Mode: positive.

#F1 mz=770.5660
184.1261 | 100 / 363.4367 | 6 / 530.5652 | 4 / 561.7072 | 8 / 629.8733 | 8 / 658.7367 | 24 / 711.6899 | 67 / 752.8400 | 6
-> Best ion formula, uncertain: C43H81NO8P+. RT 3157 s.

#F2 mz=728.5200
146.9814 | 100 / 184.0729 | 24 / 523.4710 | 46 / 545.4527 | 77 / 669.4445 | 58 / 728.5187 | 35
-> C38H76NNaO8P+; most likely C38H76NO8P as [M+Na]+. No structure assigned. RT 3124 s.
Fragment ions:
  728.5187 C38H76NNaO8P+ precursor
  669.4445 C35H67NaO8P+ (C3H9N lost)
  146.9814 C2H5NaO4P+

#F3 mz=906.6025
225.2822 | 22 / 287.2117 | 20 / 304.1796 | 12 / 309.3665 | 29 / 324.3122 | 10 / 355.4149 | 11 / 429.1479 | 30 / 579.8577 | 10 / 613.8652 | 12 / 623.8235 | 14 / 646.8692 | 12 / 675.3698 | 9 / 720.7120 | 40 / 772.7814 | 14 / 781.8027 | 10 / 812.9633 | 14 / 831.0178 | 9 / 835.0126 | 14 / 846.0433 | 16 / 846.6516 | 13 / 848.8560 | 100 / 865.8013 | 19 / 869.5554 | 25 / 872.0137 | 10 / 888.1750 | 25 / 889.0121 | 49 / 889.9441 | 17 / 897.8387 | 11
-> Best ion formula, uncertain: C47H89NO13P+. Some main peaks are unassigned, so the spectrum may be mixed. RT 3116 s.

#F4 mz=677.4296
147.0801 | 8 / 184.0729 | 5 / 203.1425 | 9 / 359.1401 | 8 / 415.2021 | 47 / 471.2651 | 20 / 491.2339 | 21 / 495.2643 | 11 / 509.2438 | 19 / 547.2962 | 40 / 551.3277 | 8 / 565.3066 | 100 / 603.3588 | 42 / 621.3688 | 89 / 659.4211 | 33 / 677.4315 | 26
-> Best ion formula, uncertain: C42H62O5P+. RT 3186 s.
Fragment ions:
  677.4315 C42H62O5P+ precursor
  659.4211 C42H60O4P+ (H2O lost)
  621.3688 C38H54O5P+ (C4H8 lost)
  603.3588 C38H52O4P+ (C4H10O lost)
  565.3066 C34H46O5P+
  551.3277 C34H48O4P+
  547.2962 C34H44O4P+
  509.2438 C30H38O5P+
  495.2643 C30H40O4P+
  491.2339 C30H36O4P+
  471.2651 C28H40O4P+
  415.2021 C24H32O4P+
  203.1425 C14H19O+
  147.0801 C10H11O+

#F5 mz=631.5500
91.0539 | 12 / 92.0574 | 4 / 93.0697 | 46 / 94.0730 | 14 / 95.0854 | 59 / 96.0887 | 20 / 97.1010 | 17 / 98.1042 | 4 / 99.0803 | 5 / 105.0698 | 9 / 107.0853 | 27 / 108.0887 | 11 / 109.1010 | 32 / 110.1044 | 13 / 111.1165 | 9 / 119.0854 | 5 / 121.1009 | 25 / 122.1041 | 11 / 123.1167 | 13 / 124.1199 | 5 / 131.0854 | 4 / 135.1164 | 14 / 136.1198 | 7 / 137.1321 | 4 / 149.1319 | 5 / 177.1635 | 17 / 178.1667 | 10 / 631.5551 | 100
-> Low-mass fragments fit 149.1319 C11H17+, 137.1321 C10H17+, 135.1164 C10H15+, 131.0854 C10H11+, 123.1167 C9H15+, 121.1009 C9H13+, 119.0854 C9H11+, 111.1165 C8H15+, 109.1010 C8H13+, 107.0853 C8H11+, 105.0698 C8H9+, 97.1010 C7H13+, 95.0854 C7H11+, 93.0697 C7H9+, 91.0539 C7H7+. Possible markers: 91.0539 (benzyl or tropylium). No confident formula. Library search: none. RT 3177 s.

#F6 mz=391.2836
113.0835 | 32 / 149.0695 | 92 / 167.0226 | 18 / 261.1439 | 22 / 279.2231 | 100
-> Best ion formula, uncertain: C24H39O4+. This scan alone may not settle the call. Some main peaks are unassigned, so the spectrum may be mixed. RT 3142 s.

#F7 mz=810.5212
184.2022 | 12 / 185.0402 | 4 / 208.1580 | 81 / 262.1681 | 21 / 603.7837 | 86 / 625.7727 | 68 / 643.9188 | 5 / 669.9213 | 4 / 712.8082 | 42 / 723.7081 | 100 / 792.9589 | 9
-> The ion is C42H78NNaO10P+. This scan alone may not settle the call. Some main peaks are unassigned, so the spectrum may be mixed. RT 3157 s.

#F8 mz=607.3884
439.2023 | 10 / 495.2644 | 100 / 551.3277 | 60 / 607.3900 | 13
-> C38H56O4P+; most likely C38H55O4P as [M+H]+. No structure assigned. RT 3153 s.
Possible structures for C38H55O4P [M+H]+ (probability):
  CC(C)(C)c1ccc(OP(=O)(Oc2ccc(C(C)(C)C)cc2C(C)(C)C)Oc2ccc(C(C)(C)C)cc2C(C)(C)C)cc1 (in silico): 17%
  (2-tert-butylphenyl) bis(2,4-ditert-butylphenyl) phosphate, CC(C)(C)c1ccc(OP(=O)(Oc2ccccc2C(C)(C)C)Oc2ccc(C(C)(C)C)cc2C(C)(C)C)c(C(C)(C)C)c1: 3%
  something else: 80%
Fragment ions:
  607.3900 C38H56O4P+ precursor
  551.3277 C34H48O4P+ (C4H8 lost)
  495.2644 C30H40O4P+
  439.2023 C26H32O4P+

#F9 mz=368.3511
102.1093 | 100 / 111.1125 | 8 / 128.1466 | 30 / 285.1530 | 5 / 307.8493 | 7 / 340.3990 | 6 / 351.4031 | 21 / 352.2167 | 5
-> Best ion formula, uncertain: C23H46NO2+. This scan alone may not settle the call. Some main peaks are unassigned, so the spectrum may be mixed. RT 3128 s.

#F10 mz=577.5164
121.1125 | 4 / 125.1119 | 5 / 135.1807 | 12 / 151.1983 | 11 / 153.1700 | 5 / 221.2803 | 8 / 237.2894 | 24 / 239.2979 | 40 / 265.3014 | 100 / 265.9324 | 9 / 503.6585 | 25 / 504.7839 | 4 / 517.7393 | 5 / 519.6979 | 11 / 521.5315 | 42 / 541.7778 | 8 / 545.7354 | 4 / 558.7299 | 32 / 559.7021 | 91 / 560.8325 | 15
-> The ion is C37H69O4+. This scan alone may not settle the call. RT 3185 s.

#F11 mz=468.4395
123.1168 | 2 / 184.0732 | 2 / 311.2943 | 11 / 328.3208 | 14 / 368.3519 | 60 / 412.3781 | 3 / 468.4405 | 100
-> Likely CCCCCCCCCCCCCCCCCC(=O)OCCN1C(C)(C)CC(O)CC1(C)C or a close isomer (C29H57NO3, [M+H]+). RT 3145 s.
Possible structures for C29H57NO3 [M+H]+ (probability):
  CCCCCCCCCCCCCCCCCC(=O)OCCN1C(C)(C)CC(O)CC1(C)C: 74%
  something else: 26%
Fragment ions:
  468.4405 C29H58NO3+ precursor
  412.3781 C25H50NO3+ (C4H8 lost)
  368.3519 C23H46NO2+
  328.3208 C20H42NO2+
  311.2943 C20H39O2+
  123.1168 C9H15+

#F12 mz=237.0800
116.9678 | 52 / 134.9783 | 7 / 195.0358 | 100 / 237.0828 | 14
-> Likely calcium adduct ion: CaC8H21O3S+. RT 3190 s.

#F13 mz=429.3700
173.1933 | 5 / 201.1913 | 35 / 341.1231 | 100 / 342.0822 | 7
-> Likely siloxane background ion. This scan alone may not settle the call. RT 3118 s.

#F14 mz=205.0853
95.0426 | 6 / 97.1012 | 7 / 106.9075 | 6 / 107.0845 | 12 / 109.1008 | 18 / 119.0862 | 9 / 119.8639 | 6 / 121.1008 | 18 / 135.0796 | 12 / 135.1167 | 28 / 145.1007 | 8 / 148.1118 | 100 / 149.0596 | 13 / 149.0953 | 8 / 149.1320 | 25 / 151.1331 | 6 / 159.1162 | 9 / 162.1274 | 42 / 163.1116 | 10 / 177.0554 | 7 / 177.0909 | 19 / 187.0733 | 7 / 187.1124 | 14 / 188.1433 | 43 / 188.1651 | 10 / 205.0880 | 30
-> Best ion formula, uncertain: C12H13O3+. The call may need more than this one scan. RT 3145 s.

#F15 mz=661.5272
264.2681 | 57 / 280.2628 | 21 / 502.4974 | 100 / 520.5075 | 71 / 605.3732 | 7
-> Probably PE-Cer 34:1;O2, C36H73N2O6P, as [M+H]+. RT 3146 s.
Fragment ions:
  520.5075 C34H66NO2+
  502.4974 C34H64NO+
  280.2628 C18H34NO+
  264.2681 C18H34N+

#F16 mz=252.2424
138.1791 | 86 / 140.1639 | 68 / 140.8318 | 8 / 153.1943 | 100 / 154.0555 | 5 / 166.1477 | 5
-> The ion is C15H30N3+. This scan alone may not settle the call. Some main peaks are unassigned, so the spectrum may be mixed. RT 3113 s.

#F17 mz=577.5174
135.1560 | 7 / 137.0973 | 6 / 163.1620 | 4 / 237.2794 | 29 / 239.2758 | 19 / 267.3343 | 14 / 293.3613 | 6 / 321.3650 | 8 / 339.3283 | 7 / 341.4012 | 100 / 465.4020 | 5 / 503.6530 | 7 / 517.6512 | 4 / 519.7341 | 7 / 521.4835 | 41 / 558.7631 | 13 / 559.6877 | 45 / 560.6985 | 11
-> The ion is C37H69O4+. This scan alone may not settle the call. RT 3124 s.

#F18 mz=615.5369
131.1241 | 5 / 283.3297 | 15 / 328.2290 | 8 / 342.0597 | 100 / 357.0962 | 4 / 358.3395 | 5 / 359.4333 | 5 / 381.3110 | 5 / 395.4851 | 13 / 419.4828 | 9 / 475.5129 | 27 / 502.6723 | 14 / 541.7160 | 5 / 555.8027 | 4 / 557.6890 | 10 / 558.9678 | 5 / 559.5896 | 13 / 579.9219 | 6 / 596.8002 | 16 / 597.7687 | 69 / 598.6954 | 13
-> Best ion formula, uncertain: C40H71O4+. This scan alone may not settle the call. RT 3133 s.

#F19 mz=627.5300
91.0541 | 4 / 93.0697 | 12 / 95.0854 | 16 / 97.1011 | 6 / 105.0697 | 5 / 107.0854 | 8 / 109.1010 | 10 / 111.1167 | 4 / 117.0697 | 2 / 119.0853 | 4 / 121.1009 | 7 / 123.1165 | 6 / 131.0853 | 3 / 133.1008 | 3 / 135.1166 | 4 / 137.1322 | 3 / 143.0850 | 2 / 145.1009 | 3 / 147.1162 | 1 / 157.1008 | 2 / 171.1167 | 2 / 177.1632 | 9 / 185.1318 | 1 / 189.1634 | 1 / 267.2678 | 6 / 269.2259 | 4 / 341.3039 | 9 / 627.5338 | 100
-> Best ion formula, uncertain: C41H71O4+. RT 3123 s.
Fragment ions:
  627.5338 C41H71O4+ precursor
  341.3039 C21H41O3+
  269.2259 C20H29+
  267.2678 C18H35O+
  189.1634 C14H21+
  185.1318 C14H17+
  177.1632 C13H21+
  171.1167 C13H15+
  157.1008 C12H13+
  147.1162 C11H15+
  145.1009 C11H13+
  143.0850 C11H11+
  137.1322 C10H17+
  135.1166 C10H15+
  133.1008 C10H13+
  131.0853 C10H11+
  123.1165 C9H15+
  121.1009 C9H13+
  119.0853 C9H11+
  117.0697 C9H9+
  111.1167 C8H15+
  109.1010 C8H13+
  107.0854 C8H11+
  105.0697 C8H9+
  97.1011 C7H13+
  95.0854 C7H11+
  93.0697 C7H9+
  91.0541 C7H7+

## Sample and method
Organism: Homo sapiens
Mass spectrometer: LTQ Orbitrap Velos
Sample metadata: material: primary human airway epithelial cells; time: 12 h; method: lipidomics LC-MS/MS positive mode, HSS T3 column, LTQ Orbitrap Velos; treatment: icMERS-CoV infection
Title: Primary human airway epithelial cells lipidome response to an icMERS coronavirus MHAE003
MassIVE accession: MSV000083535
